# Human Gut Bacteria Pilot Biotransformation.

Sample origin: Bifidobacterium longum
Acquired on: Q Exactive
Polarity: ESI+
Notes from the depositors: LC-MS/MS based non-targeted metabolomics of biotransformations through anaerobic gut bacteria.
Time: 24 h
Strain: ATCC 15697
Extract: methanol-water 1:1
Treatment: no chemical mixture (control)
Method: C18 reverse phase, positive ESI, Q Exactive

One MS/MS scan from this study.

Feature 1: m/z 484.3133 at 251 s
0-5%: 84.082 175.108 [C7H15N2O3+] 213.160 240.135 353.219
5-25%: 72.082 [C4H10N+] 86.097 [C5H12N+] 127.087 [C6H11N2O+] 129.103 [C6H13N2O+] 185.165 [C10H21N2O+]
25-60%: 155.082 [C7H11N2O2+]
60-100%: 70.066 [C4H8N+] 272.161 [C12H22N3O4+]
Ion formula probably C23H42N5O6+. A better scan would help confirm this. (p = 0.64).
Candidates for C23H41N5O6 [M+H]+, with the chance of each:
- CC(C)CC(NC(=O)C(N)C(C)C)C(=O)NCC(=O)N1CCCC1C(=O)NC(C(=O)O)C(C)C: 25%
- something else: 75%
